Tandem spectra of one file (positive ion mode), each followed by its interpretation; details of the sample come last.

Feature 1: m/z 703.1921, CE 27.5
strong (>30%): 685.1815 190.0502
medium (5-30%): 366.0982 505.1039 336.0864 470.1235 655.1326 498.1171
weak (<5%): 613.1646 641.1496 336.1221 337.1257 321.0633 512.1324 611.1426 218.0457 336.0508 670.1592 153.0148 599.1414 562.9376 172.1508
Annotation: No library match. Candidate ion formulas, none certain: C28H33F2N4O15+, score 0.51; C39H31N2O11+, score 0.48. The first would be C28H32F2N4O15 as [M+H]+. If C28H33F2N4O15+: assigned ions: 685.1815 C28H31F2N4O14+, 655.1326 C26H25F2N4O14+, 613.1646 C24H29N4O15+. Mass differences fit H2O to 685.1815.

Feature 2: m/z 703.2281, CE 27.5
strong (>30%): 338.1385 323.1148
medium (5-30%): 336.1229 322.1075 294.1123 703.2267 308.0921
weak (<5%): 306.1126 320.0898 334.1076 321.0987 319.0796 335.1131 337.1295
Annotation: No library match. Candidate ion formulas, none certain: C40H35N2O10+, score 0.09.

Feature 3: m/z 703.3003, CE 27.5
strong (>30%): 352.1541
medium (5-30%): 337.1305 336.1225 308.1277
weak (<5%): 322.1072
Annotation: Possibly a dimer of the ion at 352.1541. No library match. Candidate ion formulas, none certain: C42H43N2O8+, score 0.11.

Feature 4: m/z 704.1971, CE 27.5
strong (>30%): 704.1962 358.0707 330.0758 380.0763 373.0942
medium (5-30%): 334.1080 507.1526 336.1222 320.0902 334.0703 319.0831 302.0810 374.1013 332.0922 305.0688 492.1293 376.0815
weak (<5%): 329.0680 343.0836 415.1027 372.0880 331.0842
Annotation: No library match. Candidate ion formulas, none certain: C36H34NO14+, score 0.51. If C36H34NO14+: assigned ions: 492.1293 C26H22NO9+, 415.1027 C21H19O9+, 380.0763 C20H14NO7+, 376.0815 C21H14NO6+, 374.1013 C22H16NO5+, 358.0707 C21H12NO5+, 336.1222 C20H18NO4+, 334.1080 C20H16NO4+, 334.0703 C19H12NO5+, 332.0922 C20H14NO4+, 330.0758 C20H12NO4+, 302.0810 C19H12NO3+.

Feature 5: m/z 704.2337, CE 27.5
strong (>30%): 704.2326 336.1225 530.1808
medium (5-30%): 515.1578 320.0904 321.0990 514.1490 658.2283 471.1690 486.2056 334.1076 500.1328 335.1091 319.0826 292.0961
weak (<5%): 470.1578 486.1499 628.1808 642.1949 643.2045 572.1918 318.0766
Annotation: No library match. Candidate ion formulas, none certain: C37H38NO13+, score 0.72. The first would be C37H37NO13 as [M+H]+. If C37H38NO13+: main product ions: 658.2283 C36H36NO11+, 628.1808 C34H30NO11+, 530.1808 C30H28NO8+, 514.1490 C29H24NO8+, 500.1328 C28H22NO8+, 486.2056 C33H28NO3+, 336.1225 C20H18NO4+, 334.1076 C20H16NO4+, 319.0826 C16H15O7+, 292.0961 C18H14NO3+. Mass differences fit CH2O2 to 658.2283.

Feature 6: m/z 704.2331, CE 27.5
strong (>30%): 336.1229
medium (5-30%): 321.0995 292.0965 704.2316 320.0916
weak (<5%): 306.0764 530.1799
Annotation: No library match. Candidate ion formulas, none certain: C37H38NO13+, score 0.55. If C37H38NO13+: fragments: 336.1229 C20H18NO4+, 320.0916 C19H14NO4+, 292.0965 C18H14NO3+.

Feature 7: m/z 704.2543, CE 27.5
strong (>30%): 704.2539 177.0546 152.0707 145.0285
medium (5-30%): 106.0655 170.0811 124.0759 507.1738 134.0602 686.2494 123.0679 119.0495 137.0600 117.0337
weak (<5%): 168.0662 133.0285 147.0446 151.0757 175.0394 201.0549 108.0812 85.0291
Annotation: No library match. Candidate ion formulas, none certain: C34H42NO15+, score 0.71. If C34H42NO15+: fragment formulas: 177.0546 C10H9O3+, 170.0811 C8H12NO3+, 168.0662 C8H10NO3+, 152.0707 C8H10NO2+, 145.0285 C9H5O2+, 137.0600 C8H9O2+, 119.0495 C8H7O+, 117.0337 C8H5O+.

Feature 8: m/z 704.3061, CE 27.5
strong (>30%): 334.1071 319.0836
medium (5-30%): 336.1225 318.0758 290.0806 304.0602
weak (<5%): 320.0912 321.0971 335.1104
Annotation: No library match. Candidate ion formulas, none certain: C39H46NO11+, score 0.37.

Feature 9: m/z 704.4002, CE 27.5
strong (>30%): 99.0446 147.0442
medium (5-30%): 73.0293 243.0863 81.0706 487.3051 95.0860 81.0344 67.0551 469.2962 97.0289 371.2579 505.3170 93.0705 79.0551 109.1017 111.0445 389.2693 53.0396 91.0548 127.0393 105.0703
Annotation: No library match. Candidate ion formulas, none certain: C38H58NO11+, score 0.35. Small ions: 127.0393 C6H7O3+, 111.0445 C6H7O2+, 109.1017 C8H13+, 105.0703 C8H9+, 99.0446 C5H7O2+, 97.0289 C5H5O2+, 95.0860 C7H11+, 93.0705 C7H9+, 91.0548 C7H7+, 81.0706 C6H9+.

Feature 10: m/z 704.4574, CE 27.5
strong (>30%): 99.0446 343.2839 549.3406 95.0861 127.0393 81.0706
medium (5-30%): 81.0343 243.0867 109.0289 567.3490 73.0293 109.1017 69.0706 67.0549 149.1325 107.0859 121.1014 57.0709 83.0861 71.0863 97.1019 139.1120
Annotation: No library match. Formula: undetermined. Small ions: 149.1325 C11H17+, 139.1120 C9H15O+, 127.0393 C6H7O3+, 121.1014 C9H13+, 109.1017 C8H13+, 109.0289 C6H5O2+, 107.0859 C8H11+, 99.0446 C5H7O2+, 97.1019 C7H13+, 95.0861 C7H11+, 83.0861 C6H11+, 69.0706 C5H9+, 67.0549 C5H7+.

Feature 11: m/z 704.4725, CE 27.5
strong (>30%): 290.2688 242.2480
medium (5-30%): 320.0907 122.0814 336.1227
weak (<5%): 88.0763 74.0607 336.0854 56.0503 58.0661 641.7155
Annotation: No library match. Candidate ion formulas, none certain: C40H66NO9+, score 0.83. The first would be C40H65NO9 as [M+H]+. If C40H66NO9+: main product ions: 336.1227 C20H18NO4+, 320.0907 C19H14NO4+, 290.2688 C16H36NO3+, 242.2480 C15H32NO+, 122.0814 C4H12NO3+.

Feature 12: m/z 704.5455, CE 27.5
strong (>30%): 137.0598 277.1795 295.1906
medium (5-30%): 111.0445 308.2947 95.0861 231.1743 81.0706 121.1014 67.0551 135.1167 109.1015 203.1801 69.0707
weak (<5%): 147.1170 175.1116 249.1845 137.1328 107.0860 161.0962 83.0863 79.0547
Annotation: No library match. Candidate ion formulas, none certain: C42H74NO7+, score 0.83. The first would be C42H73NO7 as [M+H]+. If C42H74NO7+: main product ions: 308.2947 C20H38NO+, 295.1906 C17H27O4+, 277.1795 C17H25O3+, 249.1845 C16H25O2+, 231.1743 C16H23O+, 203.1801 C15H23+, 175.1116 C12H15O+, 147.1170 C11H15+, 137.0598 C8H9O2+, 135.1167 C10H15+, 121.1014 C9H13+, 111.0445 C6H7O2+, 109.1015 C8H13+, 95.0861 C7H11+, 81.0706 C6H9+, 69.0707 C5H9+, 67.0551 C5H7+.

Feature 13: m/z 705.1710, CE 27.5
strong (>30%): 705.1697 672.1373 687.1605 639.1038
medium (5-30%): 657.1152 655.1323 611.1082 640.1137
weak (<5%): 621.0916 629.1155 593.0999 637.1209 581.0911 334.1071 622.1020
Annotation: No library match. Candidate ion formulas, none certain: C27H31F2N4O16+, score 0.50. Mass differences fit H2O to 687.1605.

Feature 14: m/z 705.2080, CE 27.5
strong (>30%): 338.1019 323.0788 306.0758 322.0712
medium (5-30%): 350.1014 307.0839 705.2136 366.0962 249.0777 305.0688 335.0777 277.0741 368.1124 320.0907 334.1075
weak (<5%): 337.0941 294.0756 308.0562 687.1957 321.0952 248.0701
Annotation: Likely formula C39H32N2O11 ([M+H]+, ion C39H33N2O11+). Confidence 0.86.
Peaks:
m/z 294.0756 C17H12NO4+
m/z 306.0758 C18H12NO4+
m/z 307.0839 C18H13NO4+•
m/z 308.0562 C17H10NO5+
m/z 320.0907 C19H14NO4+
m/z 322.0712 C18H12NO5+
m/z 323.0788 C18H13NO5+•
m/z 334.1075 C20H16NO4+
m/z 335.0777 C16H15O8+
m/z 338.1019 C19H16NO5+
m/z 350.1014 C20H16NO5+
m/z 366.0962 C20H16NO6+
m/z 368.1124 C20H18NO6+
m/z 705.2136 C39H33N2O11+ (precursor)

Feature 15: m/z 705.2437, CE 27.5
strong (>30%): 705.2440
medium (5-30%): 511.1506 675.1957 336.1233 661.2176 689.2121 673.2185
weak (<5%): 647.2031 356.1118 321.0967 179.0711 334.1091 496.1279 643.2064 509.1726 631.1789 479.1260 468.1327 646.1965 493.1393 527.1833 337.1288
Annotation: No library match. Candidate ion formulas, none certain: C40H37N2O10+, score 0.21. Mass differences fit CH4O to 673.2185.

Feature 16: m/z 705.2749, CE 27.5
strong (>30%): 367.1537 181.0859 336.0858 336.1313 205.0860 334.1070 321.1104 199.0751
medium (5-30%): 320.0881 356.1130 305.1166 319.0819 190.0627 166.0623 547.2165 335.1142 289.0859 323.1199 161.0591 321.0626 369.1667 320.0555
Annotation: [M+H]+ of C35H44O15; a weak lead is Woorenoside IV, C=C(CCO)C(=O)OCC1OC(OCC=Cc2cc(OC)c3c(c2)C(COC(C)=O)C(c2cc(OC)c(OC)c(OC)c2)O3)C(O)C(O)C1O or something close to it. Confidence 0.63.
Candidates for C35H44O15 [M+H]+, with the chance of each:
Woorenoside IV, C=C(CCO)C(=O)OCC1OC(OCC=Cc2cc(OC)c3c(c2)C(COC(C)=O)C(c2cc(OC)c(OC)c(OC)c2)O3)C(O)C(O)C1O 0.63
none of these 0.37
Peaks:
m/z 161.0591 C10H9O2+
m/z 166.0623 C9H10O3+•
m/z 181.0859 C10H13O3+
m/z 190.0627 C11H10O3+•
m/z 199.0751 C13H11O2+
m/z 205.0860 C12H13O3+
m/z 289.0859 C19H13O3+
m/z 305.1166 C20H17O3+
m/z 319.0819 C16H15O7+
m/z 320.0881 C16H16O7+•
m/z 335.1142 C17H19O7+
m/z 367.1537 C22H23O5+
m/z 547.2165 C28H35O11+

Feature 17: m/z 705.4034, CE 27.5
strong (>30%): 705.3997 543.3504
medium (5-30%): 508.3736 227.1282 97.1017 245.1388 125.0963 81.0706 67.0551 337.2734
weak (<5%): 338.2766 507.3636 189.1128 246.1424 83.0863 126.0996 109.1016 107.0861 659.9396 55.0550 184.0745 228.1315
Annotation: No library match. Formula: undetermined. Mass differences fit C6H10O5 to 543.3504. Small ions: 125.0963 C8H13O+, 109.1016 C8H13+, 97.1017 C7H13+, 83.0863 C6H11+.

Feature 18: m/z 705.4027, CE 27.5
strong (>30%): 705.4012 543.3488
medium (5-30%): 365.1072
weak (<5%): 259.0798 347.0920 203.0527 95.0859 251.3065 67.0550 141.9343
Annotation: Best ion formula, uncertain: C33H62NaO14+.
Peaks:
m/z 259.0798 C9H16NaO7+
m/z 543.3488 C27H52NaO9+
m/z 705.4012 C33H62NaO14+ (precursor)

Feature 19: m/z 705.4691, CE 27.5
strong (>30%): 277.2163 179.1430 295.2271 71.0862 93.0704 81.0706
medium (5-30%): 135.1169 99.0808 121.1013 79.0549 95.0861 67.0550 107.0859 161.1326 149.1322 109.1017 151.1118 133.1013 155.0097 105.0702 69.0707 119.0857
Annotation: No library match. Candidate ion formulas, none certain: C37H70O10P+, score 0.62; C39H65N2O9+, score 0.26. The first would be C37H69O10P as [M+H]+. If C37H70O10P+: fragment formulas: 295.2271 C18H31O3+, 277.2163 C18H29O2+, 179.1430 C12H19O+, 161.1326 C12H17+, 155.0097 C3H8O5P+, 151.1118 C10H15O+, 149.1322 C11H17+, 135.1169 C10H15+, 133.1013 C10H13+, 121.1013 C9H13+, 119.0857 C9H11+, 109.1017 C8H13+, 107.0859 C8H11+, 105.0702 C8H9+, 99.0808 C6H11O+, 95.0861 C7H11+, 93.0704 C7H9+, 81.0706 C6H9+, 79.0549 C6H7+, 71.0862 C5H11+, 69.0707 C5H9+, 67.0550 C5H7+.

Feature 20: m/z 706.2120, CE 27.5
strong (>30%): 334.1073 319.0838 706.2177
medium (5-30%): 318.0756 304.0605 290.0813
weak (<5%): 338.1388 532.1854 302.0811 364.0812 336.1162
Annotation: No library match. Candidate ion formulas, none certain: C36H36NO14+, score 0.23.

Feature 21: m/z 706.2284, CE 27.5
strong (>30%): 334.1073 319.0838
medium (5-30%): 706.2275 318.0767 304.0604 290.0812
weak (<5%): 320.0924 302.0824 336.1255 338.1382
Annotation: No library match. Candidate ion formulas, none certain: C40H36NO11+, score 0.56. The first would be C40H35NO11 as [M+H]+. If C40H36NO11+: peaks explained: 334.1073 C20H16NO4+, 318.0767 C19H12NO4+, 304.0604 C18H10NO4+, 290.0812 C18H12NO3+.

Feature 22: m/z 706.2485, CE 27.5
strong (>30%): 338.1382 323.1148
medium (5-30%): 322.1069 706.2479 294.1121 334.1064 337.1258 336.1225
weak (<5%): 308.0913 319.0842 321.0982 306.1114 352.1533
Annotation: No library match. Candidate ion formulas, none certain: C37H40NO13+, score 0.36; C35H41NNaO13+, score 0.13.

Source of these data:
Study organism: Coptis chinensis
Instrument: Q Exactive
Data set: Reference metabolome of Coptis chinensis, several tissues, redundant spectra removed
